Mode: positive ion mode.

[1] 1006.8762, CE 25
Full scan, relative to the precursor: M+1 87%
over 20%: [102.1279,723.5331]
5 to 20%: [79.0547 [C6H7+],81.0704 [C6H9+],91.0547 [C7H7+],93.0703 [C7H9+],95.0859 [C7H11+],105.0700 [C8H9+],107.0856 [C8H11+],117.0699 [C9H9+],119.0854 [C9H11+],131.0855 [C10H11+],133.1011 [C10H13+],385.2725]
up to 5%: [109.1014 [C8H13+],121.1011 [C9H13+],129.0696 [C10H9+],143.0852,145.1013 [C11H13+],159.1165 [C12H15+],266.2837 [C18H36N+],724.5319]
Interpretation: Tentative composition C65H116NO6+. Likely class: Glycerolipids. (p = 0.74). Elutes at 17.1 min.

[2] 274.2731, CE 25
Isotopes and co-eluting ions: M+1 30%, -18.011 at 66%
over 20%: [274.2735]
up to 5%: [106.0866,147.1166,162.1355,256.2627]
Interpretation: The ion is C16H36NO2+. Elutes at 17.1 min.

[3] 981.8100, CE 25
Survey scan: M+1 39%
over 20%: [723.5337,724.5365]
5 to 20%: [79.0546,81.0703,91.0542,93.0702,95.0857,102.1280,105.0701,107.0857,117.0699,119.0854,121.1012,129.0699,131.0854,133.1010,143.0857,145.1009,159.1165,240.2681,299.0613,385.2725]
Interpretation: Fragments with one fitting formula: 159.1165 C12H15+, 145.1009 C11H13+, 143.0857 C11H11+, 133.1010 C10H13+, 131.0854 C10H11+, 129.0699 C10H9+, 121.1012 C9H13+, 119.0854 C9H11+, 117.0699 C9H9+, 107.0857 C8H11+, 105.0701 C8H9+, 102.1280 C6H16N+, 95.0857 C7H11+, 93.0702 C7H9+, 91.0542 C7H7+, 81.0703 C6H9+, 79.0546 C6H7+. Possible markers: 91.0542 (benzyl or tropylium). No confident formula. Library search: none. Elutes at 17.1 min.

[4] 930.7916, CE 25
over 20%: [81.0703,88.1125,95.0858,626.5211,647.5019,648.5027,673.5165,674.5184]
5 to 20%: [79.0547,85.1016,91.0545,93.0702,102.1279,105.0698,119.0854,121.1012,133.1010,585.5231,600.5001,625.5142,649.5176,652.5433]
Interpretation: Fragments with one fitting formula: 133.1010 C10H13+, 121.1012 C9H13+, 119.0854 C9H11+, 105.0698 C8H9+, 102.1279 C6H16N+, 95.0858 C7H11+, 93.0702 C7H9+, 91.0545 C7H7+, 88.1125 C5H14N+, 85.1016 C6H13+, 81.0703 C6H9+, 79.0547 C6H7+. Possible markers: 91.0545 (benzyl or tropylium). No confident formula. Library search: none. The spectrum may be mixed. Elutes at 17.2 min.

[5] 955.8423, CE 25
over 20%: [603.5332 [C39H71O4+],625.5154 [C36H69N2O6+],651.5338,673.5157 [C40H69N2O6+]]
5 to 20%: [81.0703 [C6H9+],83.0859 [C6H11+],93.0701 [C7H9+],95.0858 [C7H11+],109.1013 [C8H13+],121.1012 [C9H13+],135.1164 [C10H15+],265.2514,353.2455,575.5019,597.4840 [C34H65N2O6+],698.5236,699.5323,701.5461 [C42H73N2O6+]]
Interpretation: Tentative composition C60H111N2O6+. This ion alone may not settle the call. (p = 0.74) The spectrum may be mixed. Elutes at 17.2 min.

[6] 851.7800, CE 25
over 20%: [81.0702 [C6H9+],83.0860 [C6H11+],95.0860 [C7H11+],97.1016 [C7H13+],109.1014 [C8H13+],547.4697 [C30H63N2O6+],549.4909,550.4847 [C34H64NO4+],551.4952,552.4988 [C34H66NO4+],569.4521 [C32H61N2O6+],573.4875,575.5006 [C32H67N2O6+],577.5164 [C32H69N2O6+],578.5183,579.5276,595.4683,597.4860 [C34H65N2O6+],599.5009 [C34H67N2O6+],606.5440]
5 to 20%: [605.5397 [C38H71NO4+•],623.4990]
Interpretation: The ion is C52H103N2O6+. This ion alone may not settle the call. (p = 0.98) The spectrum may be mixed. Elutes at 17.2 min.

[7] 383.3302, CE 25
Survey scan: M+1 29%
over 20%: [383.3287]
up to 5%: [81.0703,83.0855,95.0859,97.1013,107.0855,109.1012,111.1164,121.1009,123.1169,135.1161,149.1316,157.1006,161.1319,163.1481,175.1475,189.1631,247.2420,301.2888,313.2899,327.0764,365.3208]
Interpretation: Mass differences fit H2O to 365.3208. Tentative formulas, best first: C27H43O+ (72% of fragment height). Assuming C27H43O+: peaks explained: 365.3208 C27H41+, 313.2899 C23H37+, 301.2888 C22H37+, 247.2420 C18H31+, 189.1631 C14H21+, 175.1475 C13H19+, 163.1481 C12H19+, 161.1319 C12H17+, 157.1006 C12H13+, 149.1316 C11H17+, 135.1161 C10H15+, 123.1169 C9H15+, 121.1009 C9H13+, 111.1164 C8H15+, 109.1012 C8H13+, 107.0855 C8H11+, 97.1013 C7H13+, 95.0859 C7H11+, 83.0855 C6H11+, 81.0703 C6H9+. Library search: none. Elutes at 17.2 min.

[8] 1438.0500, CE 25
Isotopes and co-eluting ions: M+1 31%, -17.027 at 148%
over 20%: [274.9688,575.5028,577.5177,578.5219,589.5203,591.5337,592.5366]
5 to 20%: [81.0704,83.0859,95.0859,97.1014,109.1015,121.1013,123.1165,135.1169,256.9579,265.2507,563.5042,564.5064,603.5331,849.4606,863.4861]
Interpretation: Fragments with one fitting formula: 135.1169 C10H15+, 123.1165 C9H15+, 121.1013 C9H13+, 109.1015 C8H13+, 97.1014 C7H13+, 95.0859 C7H11+, 83.0859 C6H11+, 81.0704 C6H9+. No confident formula. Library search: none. Elutes at 17.2 min.

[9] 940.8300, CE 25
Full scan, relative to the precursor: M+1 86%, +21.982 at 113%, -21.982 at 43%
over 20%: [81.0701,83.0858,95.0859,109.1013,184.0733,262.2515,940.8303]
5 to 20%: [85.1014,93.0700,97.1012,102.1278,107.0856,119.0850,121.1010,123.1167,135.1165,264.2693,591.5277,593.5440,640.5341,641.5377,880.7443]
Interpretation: Fragments with one fitting formula: 135.1165 C10H15+, 123.1167 C9H15+, 121.1010 C9H13+, 109.1013 C8H13+, 107.0856 C8H11+, 102.1278 C6H16N+, 97.1012 C7H13+, 95.0859 C7H11+, 93.0700 C7H9+, 85.1014 C6H13+, 83.0858 C6H11+, 81.0701 C6H9+. No confident formula. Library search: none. Elutes at 17.2 min.

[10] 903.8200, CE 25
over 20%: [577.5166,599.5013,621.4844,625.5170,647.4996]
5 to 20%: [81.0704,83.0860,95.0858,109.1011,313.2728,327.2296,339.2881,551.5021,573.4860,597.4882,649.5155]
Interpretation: The ion is C57H108NO6+. What was isolated is the M+1 isotope of that ion. The spectrum may be mixed. Elutes at 17.2 min.

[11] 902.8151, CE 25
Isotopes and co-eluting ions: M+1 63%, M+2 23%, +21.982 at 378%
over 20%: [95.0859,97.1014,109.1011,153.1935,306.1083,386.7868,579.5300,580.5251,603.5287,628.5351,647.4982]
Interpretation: Tentative composition C57H108NO6+. Elutes at 17.2 min.

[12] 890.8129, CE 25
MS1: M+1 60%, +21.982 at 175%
over 20%: [81.0703 [C6H9+],83.0861 [C6H11+],85.1016 [C6H13+],95.0855 [C7H11+],97.1013 [C7H13+],109.1012 [C8H13+],123.1164 [C9H15+],135.1164 [C10H15+],213.8572,213.8810,293.2260 [C22H29+],311.2364 [C22H31O+],312.2391,524.4728,549.4882 [C35H65O4+],550.4893,552.5042,562.5281,574.4750,577.5098,578.5195,591.5132]
Interpretation: Tentative composition C56H108NO6+. A better scan would help confirm this. (p = 0.72). Elutes at 17.3 min.

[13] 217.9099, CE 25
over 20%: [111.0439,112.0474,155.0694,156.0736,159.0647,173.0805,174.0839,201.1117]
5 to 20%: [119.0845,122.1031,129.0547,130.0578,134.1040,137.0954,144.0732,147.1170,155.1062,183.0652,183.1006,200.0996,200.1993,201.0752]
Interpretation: No confident formula. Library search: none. Elutes at 17.3 min.

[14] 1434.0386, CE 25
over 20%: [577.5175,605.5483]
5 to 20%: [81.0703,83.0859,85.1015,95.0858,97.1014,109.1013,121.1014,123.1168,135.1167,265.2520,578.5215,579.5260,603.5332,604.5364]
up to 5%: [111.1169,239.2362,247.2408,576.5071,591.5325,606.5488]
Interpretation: Fragments with one fitting formula: 135.1167 C10H15+, 123.1168 C9H15+, 121.1014 C9H13+, 109.1013 C8H13+, 97.1014 C7H13+, 95.0858 C7H11+, 85.1015 C6H13+, 83.0859 C6H11+, 81.0703 C6H9+. No confident formula. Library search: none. Elutes at 17.3 min.

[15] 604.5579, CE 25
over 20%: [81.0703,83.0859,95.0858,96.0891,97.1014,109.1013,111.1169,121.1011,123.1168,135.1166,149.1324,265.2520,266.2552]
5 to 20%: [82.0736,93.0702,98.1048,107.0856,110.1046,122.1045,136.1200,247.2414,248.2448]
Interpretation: Fragments with one fitting formula: 149.1324 C11H17+, 135.1166 C10H15+, 123.1168 C9H15+, 121.1011 C9H13+, 111.1169 C8H15+, 109.1013 C8H13+, 107.0856 C8H11+, 97.1014 C7H13+, 95.0858 C7H11+, 93.0702 C7H9+, 83.0859 C6H11+, 81.0703 C6H9+. No confident formula. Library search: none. The spectrum may be mixed. Elutes at 17.3 min.

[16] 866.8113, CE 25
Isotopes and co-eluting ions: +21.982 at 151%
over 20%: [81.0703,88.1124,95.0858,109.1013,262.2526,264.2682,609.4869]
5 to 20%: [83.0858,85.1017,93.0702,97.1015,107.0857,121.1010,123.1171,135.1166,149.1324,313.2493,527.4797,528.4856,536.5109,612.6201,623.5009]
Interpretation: Fragments with one fitting formula: 149.1324 C11H17+, 135.1166 C10H15+, 123.1171 C9H15+, 121.1010 C9H13+, 109.1013 C8H13+, 107.0857 C8H11+, 97.1015 C7H13+, 95.0858 C7H11+, 93.0702 C7H9+, 88.1124 C5H14N+, 85.1017 C6H13+, 83.0858 C6H11+, 81.0703 C6H9+. No confident formula. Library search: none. Elutes at 17.3 min.

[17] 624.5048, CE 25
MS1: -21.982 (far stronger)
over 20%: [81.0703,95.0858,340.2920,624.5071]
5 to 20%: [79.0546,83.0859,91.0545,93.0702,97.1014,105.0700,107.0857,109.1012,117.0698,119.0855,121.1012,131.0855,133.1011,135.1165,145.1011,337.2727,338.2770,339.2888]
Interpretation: Tentative composition C41H67O4+. Elutes at 17.3 min.

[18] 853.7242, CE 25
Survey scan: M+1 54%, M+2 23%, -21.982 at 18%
over 20%: [853.7230 [C53H98NaO6+ (precursor)]]
5 to 20%: [571.4683,597.4843 [C37H66NaO4+]]
up to 5%: [81.0702 [C6H9+],83.0859 [C6H11+],95.0858 [C7H11+],109.1012 [C8H13+],121.1012 [C9H13+],265.2520 [C18H33O+],549.4872,551.5056 [C35H67O4+],575.5023,577.5173 [C35H70NaO4+],599.5000 [C37H68NaO4+],603.5375,625.5170 [C39H70NaO4+]]
Interpretation: The ion is C53H98NaO6+. Likely class: Glycerolipids. (p = 0.96). Elutes at 17.3 min.

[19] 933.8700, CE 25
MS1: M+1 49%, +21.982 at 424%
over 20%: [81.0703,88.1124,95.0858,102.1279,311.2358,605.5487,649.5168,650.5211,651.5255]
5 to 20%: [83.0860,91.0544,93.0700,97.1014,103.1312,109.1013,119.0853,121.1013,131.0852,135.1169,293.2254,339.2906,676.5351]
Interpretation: Fragments with one fitting formula: 135.1169 C10H15+, 131.0852 C10H11+, 121.1013 C9H13+, 119.0853 C9H11+, 109.1013 C8H13+, 102.1279 C6H16N+, 97.1014 C7H13+, 95.0858 C7H11+, 93.0700 C7H9+, 91.0544 C7H7+, 88.1124 C5H14N+, 83.0860 C6H11+, 81.0703 C6H9+. No confident formula. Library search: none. Elutes at 17.4 min.

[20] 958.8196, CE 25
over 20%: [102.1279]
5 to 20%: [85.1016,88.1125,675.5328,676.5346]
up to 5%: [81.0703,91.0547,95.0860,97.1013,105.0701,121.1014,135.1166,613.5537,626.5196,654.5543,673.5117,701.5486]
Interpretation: Fragments with one fitting formula: 102.1279 C6H16N+, 88.1125 C5H14N+, 85.1016 C6H13+. No confident formula. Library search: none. The spectrum may be mixed. Elutes at 17.4 min.

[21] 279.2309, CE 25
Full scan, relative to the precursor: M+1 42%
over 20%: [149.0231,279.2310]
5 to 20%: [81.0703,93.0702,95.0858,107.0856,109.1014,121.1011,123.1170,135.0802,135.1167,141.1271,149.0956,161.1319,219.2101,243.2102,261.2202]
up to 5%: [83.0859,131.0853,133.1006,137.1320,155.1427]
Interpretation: The ion is C18H31O2+. Possibly formed in the source. Elutes at 17.4 min.

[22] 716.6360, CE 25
over 20%: [184.0729,369.3508 [C27H45+]]
5 to 20%: [95.0859 [C7H11+],109.1012 [C8H13+],135.1166 [C10H15+],147.1165 [C11H15+],149.1320 [C11H17+],161.1322 [C12H17+],175.1479 [C13H19+],243.2097]
up to 5%: [81.0703,97.1013,123.1169,189.1629,203.1787 [C15H23+],215.1778,233.2267 [C17H29+],247.2422,257.2258 [C19H29+],259.2413,287.2717,575.5014]
Interpretation: Tentatively the lipid CE 22:5 (C49H78O2, [M+NH4]+). (p = 0.63). Elutes at 17.4 min.

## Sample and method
Organism: Homo sapiens
MS platform: ABI Sciex 6600 TripleTOF
Sample: material: Cultured cells; genotype: wild type; strain: PLC/PRF/5 (PLC) hepatocellular carcinoma cell line; chromatography: HILIC; ACQUITY UPLC BEH Amide (100 x 2.1mm,1.7um)
Dataset: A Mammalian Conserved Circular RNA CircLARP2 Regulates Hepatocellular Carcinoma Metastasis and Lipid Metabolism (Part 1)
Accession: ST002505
